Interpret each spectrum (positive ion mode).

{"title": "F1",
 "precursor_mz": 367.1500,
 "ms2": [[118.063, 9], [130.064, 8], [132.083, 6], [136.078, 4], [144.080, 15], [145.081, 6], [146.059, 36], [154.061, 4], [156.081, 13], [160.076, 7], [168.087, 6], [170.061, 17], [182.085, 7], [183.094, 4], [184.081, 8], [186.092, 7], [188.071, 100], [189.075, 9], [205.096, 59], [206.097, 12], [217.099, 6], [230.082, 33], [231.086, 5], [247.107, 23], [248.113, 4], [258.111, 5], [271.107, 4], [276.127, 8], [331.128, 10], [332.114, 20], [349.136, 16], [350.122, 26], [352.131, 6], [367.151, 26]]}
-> [M+H]+ of C17H22N2O7; a weak lead is 1-beta-D-Glucopyranosyl-L-tryptophan, NC(Cc1cn(C2OC(CO)C(O)C(O)C2O)c2ccccc12)C(=O)O or something close to it. Confidence 0.59. tR 0.9 min.
Peak assignments: 367.151 C17H23N2O7+ (precursor); 350.122 C17H20NO7+ (NH3 lost); 349.136 C17H21N2O6+ (H2O lost); 332.114 C17H18NO6+ (H2O + NH3 lost); 331.128 C17H19N2O5+ (2 H2O lost); 271.107 C15H15N2O3+ (C2H8O4 lost); 258.111 C15H16NO3+; 247.107 C13H15N2O3+; 230.082 C13H12NO3+; 205.096 C11H13N2O2+; 188.071 C11H10NO2+; 186.092 C12H12NO+; 184.081 C5H14NO6+; 170.061 C11H8NO+; 168.087 C5H14NO5+; 160.076 C10H10NO+; 156.081 C11H10N+; 146.059 C9H8NO+; 144.080 C10H10N+; 130.064 C9H8N+
Structure candidates for C17H22N2O7 [M+H]+, most likely first: Tryptophan 2-C-mannoside, NC(Cc1c(C2OC(CO)C(O)C(O)C2O)[nH]c2ccccc12)C(=O)O, p=0.29; 1-beta-D-Glucopyranosyl-L-tryptophan, NC(Cc1cn(C2OC(CO)C(O)C(O)C2O)c2ccccc12)C(=O)O, p=0.09; NC(Cc1c[nH]c2ccccc12)C(=O)OC1C(O)OC(CO)C(O)C1O, p=0.04; none of these, p=0.58

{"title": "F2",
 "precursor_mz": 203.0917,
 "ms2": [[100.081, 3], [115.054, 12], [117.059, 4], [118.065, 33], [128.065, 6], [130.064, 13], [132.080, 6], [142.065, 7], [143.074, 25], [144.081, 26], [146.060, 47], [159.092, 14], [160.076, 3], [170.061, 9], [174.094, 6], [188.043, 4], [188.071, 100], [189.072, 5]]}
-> Small ions: 118.065 C8H8N+. tR 1.1 min.

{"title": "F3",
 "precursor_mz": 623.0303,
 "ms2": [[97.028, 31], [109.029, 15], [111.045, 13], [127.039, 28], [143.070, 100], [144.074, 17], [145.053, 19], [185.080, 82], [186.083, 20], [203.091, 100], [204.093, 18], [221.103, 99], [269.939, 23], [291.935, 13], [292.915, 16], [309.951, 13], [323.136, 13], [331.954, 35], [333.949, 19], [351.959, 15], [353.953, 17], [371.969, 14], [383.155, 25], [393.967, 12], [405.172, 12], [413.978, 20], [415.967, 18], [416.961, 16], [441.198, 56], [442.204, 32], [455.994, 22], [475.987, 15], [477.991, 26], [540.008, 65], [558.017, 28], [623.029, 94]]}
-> Small ions: 111.045 C6H7O2+, 109.029 C6H5O2+. tR 1.5 min.

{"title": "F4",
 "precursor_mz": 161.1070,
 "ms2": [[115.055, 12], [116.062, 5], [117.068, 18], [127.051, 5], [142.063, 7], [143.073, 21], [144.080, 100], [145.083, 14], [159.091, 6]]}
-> [M+H]+ of C10H12N2, probably Tryptamine, NCCc1c[nH]c2ccccc12. Likely class: Indoles and derivatives. Confidence 0.82. tR 1.5 min.
Peak assignments: 144.080 C10H10N+ (NH3 lost); 143.073 C10H9N+•; 115.055 C9H7+ (CH6N2 lost)
Structure candidates for C10H12N2 [M+H]+, most likely first: Tryptamine, NCCc1c[nH]c2ccccc12, p=0.82; none of these, p=0.18

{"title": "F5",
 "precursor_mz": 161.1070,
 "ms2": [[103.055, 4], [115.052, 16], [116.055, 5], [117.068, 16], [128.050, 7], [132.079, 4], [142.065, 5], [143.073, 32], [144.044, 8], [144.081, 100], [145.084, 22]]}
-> [M+H]+ of C10H12N2, probably Tryptamine, NCCc1c[nH]c2ccccc12. Likely class: Indoles and derivatives. Confidence 0.82. tR 1.5 min.
Peak assignments: 144.081 C10H10N+ (NH3 lost); 143.073 C10H9N+•
Structure candidates for C10H12N2 [M+H]+, most likely first: Tryptamine, NCCc1c[nH]c2ccccc12, p=0.82; none of these, p=0.18

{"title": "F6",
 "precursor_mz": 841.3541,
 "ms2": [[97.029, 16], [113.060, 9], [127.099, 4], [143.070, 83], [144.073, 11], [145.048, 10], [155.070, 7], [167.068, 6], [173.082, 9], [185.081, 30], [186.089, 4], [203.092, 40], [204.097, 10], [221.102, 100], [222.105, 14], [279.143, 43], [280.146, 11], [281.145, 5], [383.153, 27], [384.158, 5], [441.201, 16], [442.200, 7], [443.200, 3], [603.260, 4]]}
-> Likely formula C33H60O24 ([M+H]+, ion C33H61O24+). Confidence 0.78. tR 2.0 min.
Peak assignments: 383.153 C15H27O11+; 279.143 C12H23O7+; 221.102 C9H17O6+; 203.092 C9H15O5+; 185.081 C9H13O4+; 155.070 C8H11O3+; 145.048 C6H9O4+; 143.070 C7H11O3+; 113.060 C6H9O2+; 97.029 C5H5O2+

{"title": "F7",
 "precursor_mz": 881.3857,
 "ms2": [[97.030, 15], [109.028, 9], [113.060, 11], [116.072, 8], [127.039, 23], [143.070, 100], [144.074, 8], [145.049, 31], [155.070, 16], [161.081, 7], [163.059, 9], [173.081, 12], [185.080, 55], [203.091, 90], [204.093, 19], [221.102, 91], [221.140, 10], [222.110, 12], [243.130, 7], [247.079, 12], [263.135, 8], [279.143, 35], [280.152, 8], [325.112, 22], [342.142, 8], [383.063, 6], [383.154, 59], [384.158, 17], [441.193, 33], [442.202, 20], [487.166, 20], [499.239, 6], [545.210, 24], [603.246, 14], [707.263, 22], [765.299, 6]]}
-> Small ions: 116.072 C5H10NO2+, 113.060 C6H9O2+. tR 2.9 min.

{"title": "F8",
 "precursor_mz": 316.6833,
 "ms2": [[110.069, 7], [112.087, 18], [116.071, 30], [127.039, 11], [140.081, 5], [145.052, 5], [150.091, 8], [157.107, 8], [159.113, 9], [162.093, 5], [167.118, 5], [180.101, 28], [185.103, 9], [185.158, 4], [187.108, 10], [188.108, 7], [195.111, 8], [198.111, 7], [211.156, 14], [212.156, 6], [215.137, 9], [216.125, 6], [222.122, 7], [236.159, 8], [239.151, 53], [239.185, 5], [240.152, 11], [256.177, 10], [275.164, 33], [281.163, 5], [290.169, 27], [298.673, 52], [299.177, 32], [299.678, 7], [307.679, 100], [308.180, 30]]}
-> Mass differences fit H2O to 298.673. Small ions: 116.071 C5H10NO2+. tR 3.0 min.

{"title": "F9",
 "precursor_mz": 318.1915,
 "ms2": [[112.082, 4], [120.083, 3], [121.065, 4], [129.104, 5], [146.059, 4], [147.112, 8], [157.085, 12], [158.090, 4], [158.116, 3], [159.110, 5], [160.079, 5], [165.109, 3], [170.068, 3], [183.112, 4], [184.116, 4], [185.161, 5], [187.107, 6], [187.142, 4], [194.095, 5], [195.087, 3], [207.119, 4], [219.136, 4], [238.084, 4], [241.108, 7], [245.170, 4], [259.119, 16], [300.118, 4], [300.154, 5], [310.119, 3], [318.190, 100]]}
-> Best ion formula, uncertain: C15H28NO6+. This scan alone may not settle the call. tR 3.2 min.

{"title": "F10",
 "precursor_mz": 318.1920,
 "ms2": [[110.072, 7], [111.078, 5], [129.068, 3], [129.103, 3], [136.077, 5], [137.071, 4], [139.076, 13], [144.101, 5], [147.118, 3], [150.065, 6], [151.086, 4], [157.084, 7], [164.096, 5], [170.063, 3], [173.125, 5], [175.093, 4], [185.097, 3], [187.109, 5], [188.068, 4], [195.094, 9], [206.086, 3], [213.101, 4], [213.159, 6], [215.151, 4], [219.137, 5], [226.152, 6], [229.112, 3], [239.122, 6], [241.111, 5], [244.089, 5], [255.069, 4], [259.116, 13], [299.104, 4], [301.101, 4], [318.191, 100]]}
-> Best ion formula, uncertain: C15H28NO6+. This scan alone may not settle the call. tR 3.2 min.

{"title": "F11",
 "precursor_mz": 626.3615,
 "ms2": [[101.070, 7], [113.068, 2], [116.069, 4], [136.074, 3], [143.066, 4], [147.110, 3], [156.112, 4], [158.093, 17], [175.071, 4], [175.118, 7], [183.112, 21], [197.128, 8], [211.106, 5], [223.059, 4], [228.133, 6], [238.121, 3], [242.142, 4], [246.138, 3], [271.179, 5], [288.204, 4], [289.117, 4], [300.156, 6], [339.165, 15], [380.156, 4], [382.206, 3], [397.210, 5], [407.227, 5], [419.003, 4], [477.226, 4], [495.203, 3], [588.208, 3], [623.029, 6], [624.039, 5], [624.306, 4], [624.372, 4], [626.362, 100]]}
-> Small ions: 116.069 C5H10NO2+, 101.070 C4H9N2O+. tR 3.3 min.

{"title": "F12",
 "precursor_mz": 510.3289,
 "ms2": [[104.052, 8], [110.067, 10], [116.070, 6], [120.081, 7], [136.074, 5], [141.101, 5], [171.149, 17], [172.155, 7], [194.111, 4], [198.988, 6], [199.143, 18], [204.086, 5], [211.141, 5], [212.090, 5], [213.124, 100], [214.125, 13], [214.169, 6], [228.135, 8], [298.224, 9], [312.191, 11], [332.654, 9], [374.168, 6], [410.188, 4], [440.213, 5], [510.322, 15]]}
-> [M+H]+ of C25H43N5O6; probably CC(C)C(N)C(=O)NC(C(=O)NC(C(=O)N1CCCC1C(=O)N1CCCC1C(=O)O)C(C)C)C(C)C or a near isomer. Likely class: Polypeptides. Confidence 0.73. tR 3.3 min.
Peak assignments: 510.322 C25H44N5O6+ (precursor); 312.191 C15H26N3O4+; 298.224 C14H28N5O2+; 228.135 C10H18N3O3+; 213.124 C10H17N2O3+; 211.141 C6H19N4O4+; 199.143 C10H19N2O2+; 171.149 C9H19N2O+; 141.101 C7H13N2O+; 120.081 C8H10N+; 116.070 C5H10NO2+
Structure candidates for C25H43N5O6 [M+H]+, most likely first: CC(C)C(N)C(=O)NC(C(=O)NC(C(=O)N1CCCC1C(=O)N1CCCC1C(=O)O)C(C)C)C(C)C, p=0.73; none of these, p=0.27

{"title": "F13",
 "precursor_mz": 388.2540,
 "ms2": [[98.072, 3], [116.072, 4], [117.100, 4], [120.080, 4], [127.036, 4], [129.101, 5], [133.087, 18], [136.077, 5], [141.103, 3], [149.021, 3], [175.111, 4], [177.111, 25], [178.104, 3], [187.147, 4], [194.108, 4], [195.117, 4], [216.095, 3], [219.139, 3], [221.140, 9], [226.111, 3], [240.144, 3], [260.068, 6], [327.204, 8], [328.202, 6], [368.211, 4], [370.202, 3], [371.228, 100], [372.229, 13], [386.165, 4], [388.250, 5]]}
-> Mass differences fit NH3 to 371.228. Ranked ion formulas (unconfirmed): C20H35N3NaO3+ (score 0.16, explains 72%). tR 3.3 min.

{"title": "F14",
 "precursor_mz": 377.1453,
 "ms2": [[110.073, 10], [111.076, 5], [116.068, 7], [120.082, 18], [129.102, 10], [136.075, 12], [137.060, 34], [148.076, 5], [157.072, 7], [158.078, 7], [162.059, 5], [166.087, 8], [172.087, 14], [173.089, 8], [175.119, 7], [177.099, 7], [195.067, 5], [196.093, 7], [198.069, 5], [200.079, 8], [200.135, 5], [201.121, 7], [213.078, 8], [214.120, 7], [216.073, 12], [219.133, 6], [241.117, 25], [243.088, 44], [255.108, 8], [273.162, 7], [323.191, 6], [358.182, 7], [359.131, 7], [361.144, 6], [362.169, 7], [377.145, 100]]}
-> Tentatively Riboflavin, Cc1cc2nc3c(=O)[nH]c(=O)nc-3n(CC(O)C(O)C(O)CO)c2cc1C (C17H20N4O6, [M+H]+). Likely class: Pteridines and derivatives. Confidence 0.56. tR 3.3 min.
Peak assignments: 377.145 C17H21N4O6+ (precursor); 255.108 C10H15N4O4+; 241.117 C11H17N2O4+; 216.073 C8H12N2O5+•; 200.079 C8H12N2O4+•; 196.093 C5H14N3O5+; 195.067 C11H7N4+; 177.099 C5H13N4O3+; 175.119 C6H15N4O2+; 172.087 C10H10N3+; 166.087 C9H12NO2+; 157.072 C5H9N4O2+; 148.076 C9H10NO+; 137.060 C8H9O2+; 136.075 C8H10NO+; 129.102 C6H13N2O+; 120.082 C8H10N+
Structure candidates for C17H20N4O6 [M+H]+, most likely first: Riboflavin, Cc1cc2nc3c(=O)[nH]c(=O)nc-3n(CC(O)C(O)C(O)CO)c2cc1C, p=0.56; Cc1ccc2c(nc3c(=O)[nH]c(=O)nc-3n2CC(O)C(O)C(O)CO)c1C, p=0.10; Cc1ccc2nc3c(=O)[nH]c(=O)nc-3n(CC(O)C(O)C(O)CO)c2c1C, p=0.04; none of these, p=0.30

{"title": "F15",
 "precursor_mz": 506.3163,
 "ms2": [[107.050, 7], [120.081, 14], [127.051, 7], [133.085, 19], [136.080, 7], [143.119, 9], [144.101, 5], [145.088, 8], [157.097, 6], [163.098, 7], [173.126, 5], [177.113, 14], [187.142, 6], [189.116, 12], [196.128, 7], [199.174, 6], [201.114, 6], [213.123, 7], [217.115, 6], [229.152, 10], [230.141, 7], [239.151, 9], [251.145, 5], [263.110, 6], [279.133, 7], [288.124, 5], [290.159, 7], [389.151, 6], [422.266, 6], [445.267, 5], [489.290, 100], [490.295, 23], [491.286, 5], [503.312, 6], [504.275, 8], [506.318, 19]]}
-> Mass differences fit NH3 to 489.290. Small ions: 120.081 C8H10N+, 107.050 C7H7O+. tR 3.4 min.

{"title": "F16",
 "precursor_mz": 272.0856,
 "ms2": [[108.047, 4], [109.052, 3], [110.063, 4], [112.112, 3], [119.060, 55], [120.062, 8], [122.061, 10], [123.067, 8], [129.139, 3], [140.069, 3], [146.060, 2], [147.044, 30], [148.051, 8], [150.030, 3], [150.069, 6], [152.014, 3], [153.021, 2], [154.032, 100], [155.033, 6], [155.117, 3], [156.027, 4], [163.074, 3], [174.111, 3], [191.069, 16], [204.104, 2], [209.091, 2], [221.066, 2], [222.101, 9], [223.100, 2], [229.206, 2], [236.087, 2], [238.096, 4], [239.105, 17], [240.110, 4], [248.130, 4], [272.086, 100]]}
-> Tentatively Cc1c(CSc2nc3ccccc3[nH]2)[nH]ccc1=O (C14H13N3OS, [M+H]+). Likely class: Benzimidazoles. Confidence 0.66. tR 3.4 min.
Peak assignments: 272.086 C14H14N3OS+ (precursor); 239.105 C14H13N3O+•; 238.096 C14H12N3O+ (H2S lost); 222.101 C14H12N3+ (H2OS lost); 154.032 C7H8NOS+; 148.051 C7H6N3O+; 147.044 C7H5N3O+•; 122.061 C7H8NO+; 119.060 C7H7N2+
Structure candidates for C14H13N3OS [M+H]+, most likely first: Cc1c(CSc2nc3ccccc3[nH]2)[nH]ccc1=O, p=0.66; none of these, p=0.34

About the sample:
Organism or sample type: Homo sapiens
Instrument: maXis
Study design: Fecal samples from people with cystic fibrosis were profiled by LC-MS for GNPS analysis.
Material: feces
Clinical group: cystic fibrosis
Data set: CF Fecal study
Keywords: cystic fibrosis, fecal
